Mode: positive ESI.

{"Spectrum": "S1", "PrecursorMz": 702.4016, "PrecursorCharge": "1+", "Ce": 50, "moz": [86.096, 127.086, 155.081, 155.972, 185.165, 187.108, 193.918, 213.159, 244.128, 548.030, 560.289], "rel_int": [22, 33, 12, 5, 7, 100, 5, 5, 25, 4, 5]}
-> Small ions: 155.081 C7H11N2O2+, 127.086 C6H11N2O+, 86.096 C5H12N+. Commonly read as 86.096 (leucine or isoleucine immonium), though other structures fit. No confident formula. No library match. Observed at 6.9 min.

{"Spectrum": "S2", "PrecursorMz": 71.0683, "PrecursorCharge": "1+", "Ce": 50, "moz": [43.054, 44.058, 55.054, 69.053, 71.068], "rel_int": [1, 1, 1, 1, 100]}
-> Ion formula C4H8N+; adduct and structure open. The selected precursor is its M+1 isotope peak. Observed at 6.8 min.

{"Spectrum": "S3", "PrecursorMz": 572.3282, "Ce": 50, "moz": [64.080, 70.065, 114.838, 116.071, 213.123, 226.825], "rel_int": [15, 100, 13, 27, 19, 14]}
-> Small ions: 116.071 C5H10NO2+, 70.065 C4H8N+. Commonly read as 70.065 (proline immonium), though other structures fit. No confident formula. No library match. Observed at 6.8 min.

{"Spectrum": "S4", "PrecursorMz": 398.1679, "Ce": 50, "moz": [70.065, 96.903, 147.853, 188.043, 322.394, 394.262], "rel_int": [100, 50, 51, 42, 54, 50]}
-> Best ion formula, uncertain: C16H29KN3O6+. This ion alone may not settle the call. Some main peaks are unassigned, so the spectrum may be mixed. Observed at 6.8 min.

{"Spectrum": "S5", "PrecursorMz": 350.1702, "Ce": 50, "moz": [56.050, 70.065, 72.081, 74.060, 86.096, 128.049, 128.107, 146.060, 158.060, 173.129, 174.054, 175.087, 219.074, 237.087, 313.368], "rel_int": [6, 21, 29, 7, 25, 4, 6, 100, 16, 16, 6, 6, 4, 11, 5], "assignment": ["C3H6N+", "C4H8N+", "C4H10N+", "C3H8NO+", "C5H12N+", "C9H6N+", "C7H14NO+", "C9H8NO+", "C10H8NO+ loss of C7H16N2O4", "C8H17N2O2+ loss of C9H7NO3", "", "C10H11N2O+ loss of C7H13NO4", "", "C11H13N2O4+ loss of C6H11NO", ""]}
-> Best ion formula, uncertain: C17H24N3O5+. Confidence 0.53. Observed at 6.8 min.

{"Spectrum": "S6", "PrecursorMz": 72.0806, "Ce": 50, "moz": [55.054, 57.057, 72.081], "rel_int": [100, 14, 90], "assignment": ["C4H7+ loss of NH3", "", "C4H10N+ (precursor)"]}
-> Ion formula C4H10N+; adduct and structure open. Confidence 1.00. Observed at 6.9 min.

{"Spectrum": "S7", "PrecursorMz": 424.2070, "PrecursorCharge": "1+", "Ce": 50, "moz": [84.044, 86.096, 91.054, 119.049, 136.076, 148.060, 249.160], "rel_int": [4, 42, 15, 13, 100, 5, 11], "assignment": ["C4H6NO+", "C5H12N+", "C7H7+", "C8H7O+", "C8H10NO+", "C5H10NO4+", "C14H21N2O2+ loss of C6H9NO5"]}
-> [M+H]+ of C20H29N3O7; a weak lead is Tyr-Ile-Glu, CCC(C)C(NC(=O)C(N)Cc1ccc(O)cc1)C(=O)NC(CCC(=O)O)C(=O)O or something close to it. Class: Polypeptides. Confidence 0.53. Observed at 6.9 min.
Structure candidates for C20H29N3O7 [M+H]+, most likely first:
30% Tyr-Leu-Glu, CC(C)CC(NC(=O)C(N)Cc1ccc(O)cc1)C(=O)NC(CCC(=O)O)C(=O)O
5% Tyr-Ile-Glu, CCC(C)C(NC(=O)C(N)Cc1ccc(O)cc1)C(=O)NC(CCC(=O)O)C(=O)O
3% Tyr-Glu-Leu, CC(C)CC(NC(=O)C(CCC(=O)O)NC(=O)C(N)Cc1ccc(O)cc1)C(=O)O
62% something else

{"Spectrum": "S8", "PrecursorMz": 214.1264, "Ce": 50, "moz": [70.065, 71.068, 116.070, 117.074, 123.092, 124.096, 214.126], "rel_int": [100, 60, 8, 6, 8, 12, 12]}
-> [M+H]+ of C10H16N2O3; a weak lead is Pro-Pro, O=C(O)C1CCCN1C(=O)C1CCCN1 or something close to it. Class: Carboxylic acids and derivatives. The selected precursor is its M+1 isotope peak. Confidence 0.53. Observed at 6.8 min.

{"Spectrum": "S9", "PrecursorMz": 257.1493, "Ce": 50, "moz": [55.054, 70.065, 84.081, 98.060, 98.096, 112.113, 125.103, 139.086, 165.138, 193.134, 211.143, 257.149], "rel_int": [6, 22, 15, 38, 100, 7, 6, 9, 8, 19, 35, 52], "assignment": ["C4H7+", "C4H8N+ loss of C8H13NO4", "C5H10N+ loss of C7H11NO4", "C5H8NO+ loss of C7H13NO3", "C6H12N+ loss of C6H9NO4", "C7H14N+ loss of C5H7NO4", "", "C7H11N2O+ loss of C5H10O3", "C10H17N2+ loss of C2H4O4", "C11H17N2O+ loss of CH2O2 + H2O", "C11H19N2O2+ loss of CH2O2", "C12H21N2O4+ (precursor)"]}
-> Likely formula C12H20N2O4 ([M+H]+, ion C12H21N2O4+). Class: Carboxylic acids and derivatives. Confidence 0.73. Observed at 6.8 min.
Structure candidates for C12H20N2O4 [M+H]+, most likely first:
10% CCC(C)C(NC(=O)CN1CCCC1=O)C(=O)O
6% CC(C)CC(NC(=O)C1CCCN1C=O)C(=O)O (in silico)
5% CCC(C)C(NC(=O)C1CCCN1C=O)C(=O)O (in silico)
3% CC(C)CC(NC(=O)CN1CCCC1=O)C(=O)O
76% something else

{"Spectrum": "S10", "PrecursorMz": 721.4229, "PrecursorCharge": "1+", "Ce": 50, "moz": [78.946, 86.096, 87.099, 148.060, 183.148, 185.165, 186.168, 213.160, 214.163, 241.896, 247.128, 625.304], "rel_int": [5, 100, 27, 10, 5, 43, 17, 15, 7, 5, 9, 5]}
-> Small ions: 148.060 C5H10NO4+, 86.096 C5H12N+. Commonly read as 86.096 (leucine or isoleucine immonium), though other structures fit. No confident formula. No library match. Observed at 6.9 min.

{"Spectrum": "S11", "PrecursorMz": 458.1916, "PrecursorCharge": "1+", "Ce": 50, "moz": [70.065, 84.045, 91.054, 103.054, 119.049, 120.081, 136.076, 283.143, 311.124], "rel_int": [4, 4, 14, 4, 13, 89, 100, 8, 4], "assignment": ["C4H8N+", "C4H6NO+", "C7H7+", "C8H7+", "C8H7O+", "C8H10N+", "C8H10NO+", "C17H19N2O2+ loss of C6H9NO5", "C14H19N2O6+ loss of C9H9NO"]}
-> Likely Phe-Tyr-Glu, NC(Cc1ccccc1)C(=O)NC(Cc1ccc(O)cc1)C(=O)NC(CCC(=O)O)C(=O)O or a close isomer (C23H27N3O7, [M+H]+). Class: Polypeptides. Confidence 0.72. Observed at 6.9 min.
Structure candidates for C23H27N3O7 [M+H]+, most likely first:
72% Phe-Tyr-Glu, NC(Cc1ccccc1)C(=O)NC(Cc1ccc(O)cc1)C(=O)NC(CCC(=O)O)C(=O)O
28% something else

{"Spectrum": "S12", "PrecursorMz": 318.2019, "Ce": 50, "moz": [70.065, 72.081, 86.096, 130.065, 158.060, 175.086, 221.092], "rel_int": [100, 8, 9, 4, 7, 17, 17], "assignment": ["C4H8N+", "C4H10N+", "C5H12N+", "C9H8N+ loss of C5H20N2O5", "C10H8NO+ loss of C4H20N2O4", "", ""]}
-> Best ion formula, uncertain: C14H28N3O5+. This spectrum alone may not be enough to confirm it. Confidence 0.81. The spectrum may be mixed. Observed at 6.8 min.

{"Spectrum": "S13", "PrecursorMz": 497.2710, "PrecursorCharge": "1+", "Ce": 50, "moz": [70.065, 72.081, 127.086, 155.081, 169.134, 187.108, 236.139, 244.129], "rel_int": [100, 7, 50, 30, 5, 20, 5, 9], "assignment": ["C4H8N+", "C4H10N+", "C6H11N2O+", "C7H11N2O2+", "C9H17N2O+", "C8H15N2O3+", "C12H18N3O2+", "C10H18N3O4+"]}
-> [M+H]+ of C22H36N6O7; a weak lead is CC(NC(=O)C1CCCN1C(=O)CNC(=O)C(NC(=O)C1CCCN1C(=O)CN)C(C)C)C(=O)O or something close to it. Class: Polypeptides. Confidence 0.55. Observed at 6.8 min.
Structure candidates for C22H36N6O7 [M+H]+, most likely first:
55% CC(NC(=O)C1CCCN1C(=O)CNC(=O)C(NC(=O)C1CCCN1C(=O)CN)C(C)C)C(=O)O
45% something else

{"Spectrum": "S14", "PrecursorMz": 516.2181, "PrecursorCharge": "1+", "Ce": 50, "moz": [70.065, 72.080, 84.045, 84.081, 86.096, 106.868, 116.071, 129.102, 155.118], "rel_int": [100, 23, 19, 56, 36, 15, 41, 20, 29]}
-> Small ions: 129.102 C6H13N2O+, 116.071 C5H10NO2+, 86.096 C5H12N+, 84.081 C5H10N+, 84.045 C4H6NO+, 72.080 C4H10N+, 70.065 C4H8N+. Commonly read as 86.096 (leucine or isoleucine immonium), 84.081 (lysine or pipecolate immonium), 84.045 (glutamate or glutamine fragment), though other structures fit. Tentative formulas, best first: C22H34N3O11+ (82% of fragment height). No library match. Observed at 6.8 min.

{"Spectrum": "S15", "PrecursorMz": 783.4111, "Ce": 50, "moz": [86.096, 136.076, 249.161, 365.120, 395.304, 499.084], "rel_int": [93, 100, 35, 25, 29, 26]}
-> Small ions: 136.076 C8H10NO+, 86.096 C5H12N+. Commonly read as 136.076 (tyrosine immonium), 86.096 (leucine or isoleucine immonium), though other structures fit. No confident formula. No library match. Observed at 6.9 min.

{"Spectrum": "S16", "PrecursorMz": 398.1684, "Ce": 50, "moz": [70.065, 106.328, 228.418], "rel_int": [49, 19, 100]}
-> Ion formula C16H29KN3O6+; adduct and structure open. This ion alone may not settle the call. Some main peaks are unassigned, so the spectrum may be mixed. Observed at 6.9 min.

{"Spectrum": "S17", "PrecursorMz": 274.1758, "PrecursorCharge": "1+", "Ce": 50, "moz": [55.054, 72.081, 171.149, 175.108], "rel_int": [9, 100, 13, 4], "assignment": ["C4H7+", "C4H10N+", "C9H19N2O+ loss of C3H5NO3", "C7H15N2O3+ loss of C5H9NO"]}
-> [M+H]+ of C12H23N3O4; a weak lead is Val-Val-Gly, CC(C)C(N)C(=O)NC(C(=O)NCC(=O)O)C(C)C or something close to it. Confidence 0.60. Observed at 6.9 min.
Structure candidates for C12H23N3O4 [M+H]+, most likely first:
60% Val-Val-Gly, CC(C)C(N)C(=O)NC(C(=O)NCC(=O)O)C(C)C
40% something else

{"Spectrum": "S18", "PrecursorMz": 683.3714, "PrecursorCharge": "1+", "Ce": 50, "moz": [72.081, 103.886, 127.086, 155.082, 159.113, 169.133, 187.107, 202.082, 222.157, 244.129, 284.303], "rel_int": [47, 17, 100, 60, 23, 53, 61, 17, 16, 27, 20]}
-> Small ions: 169.133 C9H17N2O+, 159.113 C7H15N2O2+, 155.082 C7H11N2O2+, 127.086 C6H11N2O+, 72.081 C4H10N+. No confident formula. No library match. Observed at 6.8 min.

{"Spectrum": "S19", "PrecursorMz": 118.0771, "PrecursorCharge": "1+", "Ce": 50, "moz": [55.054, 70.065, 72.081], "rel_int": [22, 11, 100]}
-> Small ions: 55.054 C4H7+. No confident formula. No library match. The spectrum may be mixed. Observed at 6.8 min.

{"Spectrum": "S20", "PrecursorMz": 360.2124, "PrecursorCharge": "1+", "Ce": 50, "moz": [55.054, 69.070, 72.081, 86.096, 148.060, 185.165], "rel_int": [4, 7, 54, 100, 7, 20], "assignment": ["C4H7+", "C5H9+", "C4H10N+", "C5H12N+", "C5H10NO4+", "C10H21N2O+ loss of C6H9NO5"]}
-> [M+H]+ of C16H29N3O6; a weak lead is Ile-Val-Glu, CCC(C)C(N)C(=O)NC(C(=O)NC(CCC(=O)O)C(=O)O)C(C)C or something close to it. Class: Polypeptides. Confidence 0.52. Observed at 6.9 min.
Structure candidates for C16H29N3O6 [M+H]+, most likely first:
42% Ile-Val-Glu, CCC(C)C(N)C(=O)NC(C(=O)NC(CCC(=O)O)C(=O)O)C(C)C
6% Leu-Val-Glu, CC(C)CC(N)C(=O)NC(C(=O)NC(CCC(=O)O)C(=O)O)C(C)C
4% Val-Ile-Glu, CCC(C)C(NC(=O)C(N)C(C)C)C(=O)NC(CCC(=O)O)C(=O)O
48% something else

{"Spectrum": "S21", "PrecursorMz": 70.0650, "Ce": 50, "moz": [41.039, 43.054, 68.049, 70.065], "rel_int": [1, 1, 1, 100], "assignment": ["C3H5+ loss of CH3N", "C3H7+ loss of HCN", "", "C4H8N+ (precursor)"]}
-> Ion formula C4H8N+; adduct and structure open. Confidence 0.99. Observed at 6.9 min.

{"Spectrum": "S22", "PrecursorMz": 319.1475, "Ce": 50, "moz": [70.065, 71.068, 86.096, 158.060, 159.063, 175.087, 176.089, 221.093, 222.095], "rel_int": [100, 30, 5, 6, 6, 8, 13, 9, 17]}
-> Likely formula C16H19N3O4 ([M+H]+, ion C16H20N3O4+). The selected precursor is its M+1 isotope peak. Confidence 0.76. Observed at 6.9 min.

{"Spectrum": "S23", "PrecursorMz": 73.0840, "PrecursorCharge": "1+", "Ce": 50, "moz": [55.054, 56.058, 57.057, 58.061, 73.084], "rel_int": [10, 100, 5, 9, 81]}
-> Ion formula C4H10N+; adduct and structure open. The selected precursor is its M+1 isotope peak. Observed at 6.8 min.

{"Spectrum": "S24", "PrecursorMz": 535.2275, "Ce": 50, "moz": [62.940, 81.907, 86.060, 115.072, 286.985, 464.192, 535.224], "rel_int": [24, 20, 24, 19, 20, 46, 100], "assignment": ["", "", "C4H8NO+", "", "", "", "C22H36KN6O7+ (precursor)"]}
-> [M+K]+ of C22H36N6O7; a weak lead is CC(NC(=O)C1CCCN1C(=O)CNC(=O)C(NC(=O)C1CCCN1C(=O)CN)C(C)C)C(=O)O or something close to it. Class: Polypeptides. This ion alone may not settle the call. Confidence 0.63. Observed at 6.9 min.

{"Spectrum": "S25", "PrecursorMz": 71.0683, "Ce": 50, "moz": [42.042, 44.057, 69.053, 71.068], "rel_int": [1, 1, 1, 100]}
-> Ion formula C4H8N+; adduct and structure open. The selected precursor is its M+1 isotope peak. Observed at 6.9 min.

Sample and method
Sample origin: Escherichia coli
Mass spectrometer: Thermo Orbitrap Exploris 240
Run details: dose: 4x MIC; material: culture supernatant; strain: clinical isolate; time: 2 h
Title: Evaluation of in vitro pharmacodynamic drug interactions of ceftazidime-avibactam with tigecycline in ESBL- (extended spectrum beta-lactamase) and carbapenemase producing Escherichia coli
